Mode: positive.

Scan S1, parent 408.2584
Main peaks (>20%): m/z 101.0597 [C5H9O2+], 109.0648 [C7H9O+], 111.0805 [C7H11O+], 113.0596 [C6H9O2+], 115.0753 [C6H11O2+], 123.0804 [C8H11O+], 131.0701 [C6H11O3+], 137.0961 [C9H13O+], 169.0858 [C9H13O3+]
Other peaks (<20%): m/z 109.1011 [C8H13+], 111.0439 [C6H7O2+], 121.1011 [C9H13+], 125.0594 [C7H9O2+], 127.0752 [C7H11O2+], 139.0753 [C8H11O2+], 141.0908 [C8H13O2+], 155.1065 [C9H15O2+], 157.0858 [C8H13O3+], 171.1014 [C9H15O3+], 219.1124, 334.1874 [C15H28NO7+ (C4H10O lost)], 408.2575 [C19H38NO8+ (precursor)]
Best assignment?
Likely formula C19H34O8 ([M+NH4]+, ion C19H38NO8+). It comes off at 4.9 min.

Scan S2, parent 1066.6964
Main peaks (>20%): m/z 1023.6912 [C49H91N12O11+ (HNCO lost)], 1024.6949, 1049.6730 [C50H89N12O12+ (NH3 lost)], 1066.6945 [C50H92N13O12+ (precursor)]
Other peaks (<20%): m/z 129.1021 [C6H13N2O+], 242.1866 [C12H24N3O2+], 355.2339, 383.2638, 468.3188, 528.3511, 620.3755, 680.4692, 737.4538, 740.5010, 808.4962, 808.5656, 853.5885, 987.6662 [C49H87N12O9+ (CH5NO3 lost)], 1005.6798 [C49H89N12O10+ (CH3NO2 lost)], 1031.6555 [C50H87N12O11+ (H2O + NH3 lost)], 1048.6824 [C50H90N13O11+ (H2O lost)], 1050.6705 [C49H88N13O12+ (CH4 lost)]
Annotation?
Likely formula C50H91N13O12 ([M+H]+, ion C50H92N13O12+). It comes off at 4.9 min.

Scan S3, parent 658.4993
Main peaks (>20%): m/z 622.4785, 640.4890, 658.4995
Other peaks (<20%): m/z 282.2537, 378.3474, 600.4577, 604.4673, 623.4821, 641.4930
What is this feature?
Losses from the precursor: H2O to 640.4890, 2 H2O to 622.4785. It comes off at 4.9 min.

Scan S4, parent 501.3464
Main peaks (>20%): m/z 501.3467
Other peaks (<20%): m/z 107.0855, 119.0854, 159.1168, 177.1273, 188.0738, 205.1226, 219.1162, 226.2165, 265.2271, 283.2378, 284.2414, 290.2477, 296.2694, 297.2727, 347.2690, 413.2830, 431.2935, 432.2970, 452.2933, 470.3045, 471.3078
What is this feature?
Losses from the precursor: CH5N to 470.3045. Low-mass fragments fit 159.1168 C12H15+, 119.0854 C9H11+, 107.0855 C8H11+. It comes off at 5.0 min.

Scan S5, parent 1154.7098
Main peaks (>20%): m/z 1154.7086 [C63H100N3O16+ (precursor)]
Other peaks (<20%): m/z 115.9608, 174.1237 [C7H16N3O2+], 288.1921 [C13H26N3O4+], 377.1556 [C15H25N2O9+], 516.3292, 542.3442, 560.3544, 561.3578, 614.4026, 632.4133, 657.4223, 658.4238, 660.4037, 687.1725, 830.5169, 848.5276, 1055.6702 [C60H95O15+ (C3H5N3O lost)], 1100.6830, 1118.6851 [C63H96N3O14+ (2 H2O lost)], 1136.6990 [C63H98N3O15+ (H2O lost)], 1137.7002
Annotation?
Likely formula C63H99N3O16 ([M+H]+, ion C63H100N3O16+). It comes off at 5.0 min.

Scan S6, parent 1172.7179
Main peaks (>20%): m/z 632.4124, 1154.7094 [C63H100N3O16+ (H2O lost)], 1172.7172 [C63H102N3O17+ (precursor)]
Other peaks (<20%): m/z 118.1543, 129.8345, 249.1759, 344.1602 [C18H22N3O4+], 378.0282, 503.3675, 515.1982, 536.8897, 560.3528, 596.3901, 624.6235, 633.4177, 660.4058 [C32H58N3O11+], 848.5251 [C45H74N3O12+], 863.0106, 1124.2808, 1136.6935 [C63H98N3O15+ (2 H2O lost)], 1153.7010 [C63H99N3O16+•], 1155.7084
What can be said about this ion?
Best ion formula, uncertain: C63H102N3O17+. This ion alone may not settle the call. It comes off at 5.0 min.

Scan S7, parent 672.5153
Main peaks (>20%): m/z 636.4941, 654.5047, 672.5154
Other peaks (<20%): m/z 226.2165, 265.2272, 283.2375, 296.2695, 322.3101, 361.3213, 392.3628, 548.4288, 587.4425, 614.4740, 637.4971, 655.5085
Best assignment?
Losses from the precursor: H2O to 654.5047, 2 H2O to 636.4941. It comes off at 5.0 min.

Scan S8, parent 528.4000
Main peaks (>20%): m/z 528.4003 [C28H54N3O6+ (precursor)]
Other peaks (<20%): m/z 101.0596 [C5H9O2+], 113.0595 [C6H9O2+], 123.0416, 123.0804 [C8H11O+], 226.2160 [C14H28NO+], 251.2114 [C15H27N2O+], 265.2274 [C16H29N2O+], 267.1204, 282.2538 [C16H32N3O+], 283.2582, 329.2946, 360.3367 [C23H42N3+], 378.3477 [C23H44N3O+], 379.3512, 404.3630 [C25H46N3O+], 430.3795 [C27H48N3O+ (CH6O5 lost)], 466.4007 [C27H52N3O3+ (CH2O3 lost)], 467.4035, 492.3794 [C28H50N3O4+ (2 H2O lost)], 510.3898 [C28H52N3O5+ (H2O lost)], 511.3919
Identity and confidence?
Likely formula C28H53N3O6 ([M+H]+, ion C28H54N3O6+). It comes off at 5.0 min.

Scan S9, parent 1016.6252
Main peaks (>20%): m/z 912.6129 [C48H86N3O13+], 954.6255 [C50H88N3O14+ (CH2O3 lost)], 972.6349 [C50H90N3O15+ (CO2 lost)], 973.6384, 1016.6252 [C51H90N3O17+ (precursor)]
Other peaks (<20%): m/z 158.8774, 297.2018, 301.2627 [C20H33N2+], 318.2907, 913.6172, 918.6111, 936.6218, 937.6204, 955.6291, 980.6045 [C51H86N3O15+ (2 H2O lost)], 998.6148 [C51H88N3O16+ (H2O lost)]
Identity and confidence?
Likely formula C51H89N3O17 ([M+H]+, ion C51H90N3O17+). Class: Macrolides and analogues. It comes off at 5.1 min.

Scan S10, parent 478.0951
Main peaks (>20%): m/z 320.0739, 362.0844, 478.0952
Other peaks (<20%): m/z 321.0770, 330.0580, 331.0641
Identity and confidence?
Ranked ion formulas (unconfirmed): C25H20NO7S+, score 0.58. Top candidate: [M+H]+ of C25H19NO7S. If C25H20NO7S+: assigned ions: 362.0844 C21H16NO3S+, 330.0580 C20H12NO2S+, 320.0739 C19H14NO2S+. It comes off at 5.1 min.

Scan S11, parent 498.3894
Main peaks (>20%): m/z 498.3898 [C27H52N3O5+ (precursor)]
Other peaks (<20%): m/z 121.1011 [C9H13+], 123.0416, 123.0802 [C8H11O+], 226.2163 [C14H28NO+], 265.2272 [C16H29N2O+], 266.2308, 296.2693 [C17H34N3O+], 297.2728, 322.3100 [C21H40NO+], 361.3212 [C23H41N2O+], 380.3272 [C22H42N3O2+], 392.3634 [C24H46N3O+], 393.3665, 410.3255 [C24H44NO4+ (C3H8N2O lost)], 418.3790 [C26H48N3O+ (CH4O4 lost)], 428.3363 [C24H46NO5+ (C3H6N2 lost)], 436.3895 [C26H50N3O2+ (CH2O3 lost)], 449.3371 [C26H45N2O4+ (CH7NO lost)], 480.3792 [C27H50N3O4+ (H2O lost)], 481.3831
What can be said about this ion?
Best ion formula, uncertain: C27H52N3O5+. It comes off at 5.3 min.

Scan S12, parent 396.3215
Main peaks (>20%): m/z 396.3219 [C22H42N3O3+ (precursor)]
Other peaks (<20%): m/z 226.2164 [C14H28NO+], 265.2273 [C16H29N2O+], 283.2379 [C16H31N2O2+], 290.2476 [C19H32NO+], 296.2694 [C17H34N3O+], 297.2727, 308.2581 [C19H34NO2+ (C3H8N2O lost)], 326.2687 [C19H36NO3+ (C3H6N2 lost)], 327.2721, 347.2692 [C21H35N2O2+ (CH7NO lost)], 365.2797 [C21H37N2O3+ (CH5N lost)], 366.2831
Best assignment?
Likely formula C22H41N3O3 ([M+H]+, ion C22H42N3O3+). It comes off at 5.3 min.

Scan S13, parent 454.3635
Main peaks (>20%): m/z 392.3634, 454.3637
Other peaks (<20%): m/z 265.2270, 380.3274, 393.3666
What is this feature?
Ranked ion formulas (unconfirmed): C25H48N3O4+, score 0.40. It comes off at 5.4 min.

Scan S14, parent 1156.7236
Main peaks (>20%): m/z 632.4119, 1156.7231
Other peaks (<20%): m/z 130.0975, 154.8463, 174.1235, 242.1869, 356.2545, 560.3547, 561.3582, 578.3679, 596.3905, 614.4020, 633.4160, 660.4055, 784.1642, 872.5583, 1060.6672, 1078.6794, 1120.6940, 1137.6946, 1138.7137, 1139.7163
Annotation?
Best ion formula, uncertain: C63H100N3O16+. The selected precursor is its M+2 isotope peak. It comes off at 5.4 min.

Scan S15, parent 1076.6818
Main peaks (>20%): m/z 1014.6819 [C53H96N3O15+ (CH2O3 lost)], 1032.6920 [C53H98N3O16+ (CO2 lost)], 1033.6984, 1058.6737 [C54H96N3O17+ (H2O lost)], 1076.6821 [C54H98N3O18+ (precursor)]
Other peaks (<20%): m/z 199.0291, 972.6713 [C51H94N3O14+], 995.6711, 996.6701 [C53H94N3O14+ (CH4O4 lost)], 997.6776, 1015.6823, 1031.6991, 1040.6641 [C54H94N3O16+ (2 H2O lost)], 1041.6659, 1059.6788
Annotation?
Best ion formula, uncertain: C54H98N3O18+. It comes off at 5.4 min.

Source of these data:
Organism or sample type: Streptomyces sp.
Mass spectrometer: Q Exactive
Study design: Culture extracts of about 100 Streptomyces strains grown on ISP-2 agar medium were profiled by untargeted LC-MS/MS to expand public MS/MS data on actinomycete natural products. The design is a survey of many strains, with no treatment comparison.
Time: 14 days
Extract: methanol
Material: culture extract
Medium: ISP-2 agar
Method: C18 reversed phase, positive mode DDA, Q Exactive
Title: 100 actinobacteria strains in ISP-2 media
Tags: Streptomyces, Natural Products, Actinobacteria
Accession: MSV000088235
